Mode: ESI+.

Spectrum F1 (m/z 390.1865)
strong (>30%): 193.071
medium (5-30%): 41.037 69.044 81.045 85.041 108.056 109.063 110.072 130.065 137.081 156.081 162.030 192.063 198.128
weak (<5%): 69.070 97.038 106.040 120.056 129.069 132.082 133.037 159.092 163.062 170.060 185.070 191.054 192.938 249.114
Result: Low-mass fragments fit 156.081 C11H10N+, 130.065 C9H8N+, 81.045 C4H5N2+, 69.044 C3H5N2+. No confident formula. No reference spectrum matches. It comes off at 291 s.

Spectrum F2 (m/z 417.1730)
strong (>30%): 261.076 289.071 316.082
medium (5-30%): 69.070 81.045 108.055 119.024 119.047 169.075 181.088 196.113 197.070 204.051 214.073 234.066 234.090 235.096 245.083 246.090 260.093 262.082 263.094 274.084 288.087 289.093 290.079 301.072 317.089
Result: Likely metal adduct ion. It comes off at 285 s.

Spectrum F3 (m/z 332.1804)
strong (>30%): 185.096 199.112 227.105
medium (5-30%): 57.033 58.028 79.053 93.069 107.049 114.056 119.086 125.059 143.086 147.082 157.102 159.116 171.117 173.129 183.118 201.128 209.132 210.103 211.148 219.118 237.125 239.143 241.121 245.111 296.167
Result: Ion formula probably C14H26N3O6+. The call may need more than this one scan. It comes off at 297 s.
Assigned peaks: 57.033 = C3H5O+; 58.028 = C2H4NO+; 79.053 = C6H7+; 93.069 = C7H9+; 107.049 = C7H7O+; 114.056 = C5H8NO2+; 119.086 = C9H11+; 125.059 = C7H9O2+; 143.086 = C11H11+; 157.102 = C12H13+; 159.116 = C12H15+; 171.117 = C13H15+; 173.129 = C8H17N2O2+; 185.096 = C13H13O+; 227.105 = C13H13N3O+•; 245.111 = C10H17N2O5+ loss of C4H9NO

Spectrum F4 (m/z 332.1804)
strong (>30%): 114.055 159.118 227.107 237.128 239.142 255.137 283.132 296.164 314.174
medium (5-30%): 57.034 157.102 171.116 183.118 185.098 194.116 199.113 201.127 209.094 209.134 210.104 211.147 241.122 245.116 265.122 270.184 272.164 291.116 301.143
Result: Ion formula probably C14H26N3O6+. The call may need more than this one scan. Much of the strong signal is not assigned to this ion. It comes off at 297 s.

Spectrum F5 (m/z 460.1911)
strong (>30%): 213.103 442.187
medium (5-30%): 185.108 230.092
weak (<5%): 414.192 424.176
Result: Ion formula probably C25H24N5O4+. What was isolated is the M+2 isotope of that ion. It comes off at 284 s.

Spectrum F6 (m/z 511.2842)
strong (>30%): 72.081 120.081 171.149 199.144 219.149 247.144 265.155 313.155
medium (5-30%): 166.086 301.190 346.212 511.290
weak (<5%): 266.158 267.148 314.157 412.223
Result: Low-mass fragments fit 120.081 C8H10N+, 72.081 C4H10N+. No confident formula. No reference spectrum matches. It comes off at 300 s.

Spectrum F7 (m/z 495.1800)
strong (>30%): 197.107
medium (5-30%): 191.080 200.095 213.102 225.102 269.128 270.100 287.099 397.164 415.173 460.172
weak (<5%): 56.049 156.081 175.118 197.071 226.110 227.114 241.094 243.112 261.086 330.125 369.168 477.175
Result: Ranked ion formulas (unconfirmed): C19H31N2O13+, score 0.13. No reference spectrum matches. It comes off at 293 s.

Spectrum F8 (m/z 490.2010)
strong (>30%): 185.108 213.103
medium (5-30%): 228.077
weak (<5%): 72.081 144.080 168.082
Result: Ranked ion formulas (unconfirmed): C20H32N3O11+, score 0.13. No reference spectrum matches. It comes off at 296 s.

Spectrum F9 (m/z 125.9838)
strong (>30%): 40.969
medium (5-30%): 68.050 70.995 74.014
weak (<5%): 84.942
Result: Likely inorganic or metal-containing ion. A better scan would help confirm this. It comes off at 282 s.

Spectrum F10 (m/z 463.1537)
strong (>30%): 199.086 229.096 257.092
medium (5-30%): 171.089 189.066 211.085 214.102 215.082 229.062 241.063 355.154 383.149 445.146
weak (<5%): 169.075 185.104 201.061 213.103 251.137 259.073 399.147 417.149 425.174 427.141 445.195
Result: No confident formula. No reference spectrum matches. It comes off at 285 s.

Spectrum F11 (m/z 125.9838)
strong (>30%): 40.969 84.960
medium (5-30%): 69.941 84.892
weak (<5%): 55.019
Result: Likely inorganic or metal-containing ion. It comes off at 294 s.

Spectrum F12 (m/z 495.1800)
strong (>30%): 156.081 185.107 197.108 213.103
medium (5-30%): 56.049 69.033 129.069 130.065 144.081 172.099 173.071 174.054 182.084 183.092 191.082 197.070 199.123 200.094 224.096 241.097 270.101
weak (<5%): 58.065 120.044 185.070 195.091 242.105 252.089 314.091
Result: Low-mass fragments fit 156.081 C11H10N+, 144.081 C10H10N+, 130.065 C9H8N+, 129.069 C10H9+, 56.049 C3H6N+. Ranked ion formulas (unconfirmed): C19H31N2O13+, score 0.17. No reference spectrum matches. It comes off at 295 s.

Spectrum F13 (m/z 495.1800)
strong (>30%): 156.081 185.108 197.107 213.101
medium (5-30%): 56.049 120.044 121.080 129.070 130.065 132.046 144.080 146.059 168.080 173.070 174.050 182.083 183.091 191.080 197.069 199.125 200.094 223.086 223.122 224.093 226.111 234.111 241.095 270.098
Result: Low-mass fragments fit 156.081 C11H10N+, 130.065 C9H8N+, 129.070 C10H9+, 56.049 C3H6N+. Ranked ion formulas (unconfirmed): C19H31N2O13+, score 0.22. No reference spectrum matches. It comes off at 298 s.

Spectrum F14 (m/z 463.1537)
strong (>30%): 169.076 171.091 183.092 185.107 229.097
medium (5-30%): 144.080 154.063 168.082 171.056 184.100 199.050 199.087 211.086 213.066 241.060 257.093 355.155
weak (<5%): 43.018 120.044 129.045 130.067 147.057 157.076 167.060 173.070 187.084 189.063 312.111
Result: Low-mass fragments fit 171.091 C11H11N2+, 144.080 C10H10N+. No confident formula. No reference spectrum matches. It comes off at 283 s.

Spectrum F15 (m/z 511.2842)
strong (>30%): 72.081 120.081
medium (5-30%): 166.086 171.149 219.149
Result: Low-mass fragments fit 120.081 C8H10N+, 72.081 C4H10N+. Ranked ion formulas (unconfirmed): C22H43N2O11+, score 0.18. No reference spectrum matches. It comes off at 296 s.

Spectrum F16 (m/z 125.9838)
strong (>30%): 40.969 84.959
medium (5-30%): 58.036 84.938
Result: Likely inorganic or metal-containing ion. It comes off at 290 s.

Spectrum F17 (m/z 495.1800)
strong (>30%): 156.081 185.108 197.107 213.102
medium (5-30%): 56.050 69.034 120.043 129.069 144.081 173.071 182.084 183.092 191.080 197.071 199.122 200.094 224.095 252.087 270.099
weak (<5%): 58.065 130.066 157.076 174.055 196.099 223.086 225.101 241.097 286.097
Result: Low-mass fragments fit 156.081 C11H10N+, 144.081 C10H10N+, 69.034 C4H5O+, 56.050 C3H6N+. Ranked ion formulas (unconfirmed): C19H31N2O13+, score 0.20. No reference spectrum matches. It comes off at 293 s.

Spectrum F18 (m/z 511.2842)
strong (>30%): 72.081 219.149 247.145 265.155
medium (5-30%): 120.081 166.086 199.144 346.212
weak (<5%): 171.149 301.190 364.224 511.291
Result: Low-mass fragments fit 120.081 C8H10N+, 72.081 C4H10N+. Ranked ion formulas (unconfirmed): C22H43N2O11+, score 0.23. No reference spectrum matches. It comes off at 296 s.

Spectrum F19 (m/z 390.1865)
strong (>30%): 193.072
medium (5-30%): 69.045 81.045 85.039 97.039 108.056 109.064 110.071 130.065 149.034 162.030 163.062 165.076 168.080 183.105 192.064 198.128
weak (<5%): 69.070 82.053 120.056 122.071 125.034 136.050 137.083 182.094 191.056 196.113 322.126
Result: Low-mass fragments fit 130.065 C9H8N+, 97.039 C4H5N2O+, 85.039 C3H5N2O+, 81.045 C4H5N2+, 69.045 C3H5N2+. No confident formula. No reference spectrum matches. It comes off at 288 s.

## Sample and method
Organism or sample type: Penicillium atrosanguineum
Mass spectrometer: 6545 Q-TOF LC/MS
Preparation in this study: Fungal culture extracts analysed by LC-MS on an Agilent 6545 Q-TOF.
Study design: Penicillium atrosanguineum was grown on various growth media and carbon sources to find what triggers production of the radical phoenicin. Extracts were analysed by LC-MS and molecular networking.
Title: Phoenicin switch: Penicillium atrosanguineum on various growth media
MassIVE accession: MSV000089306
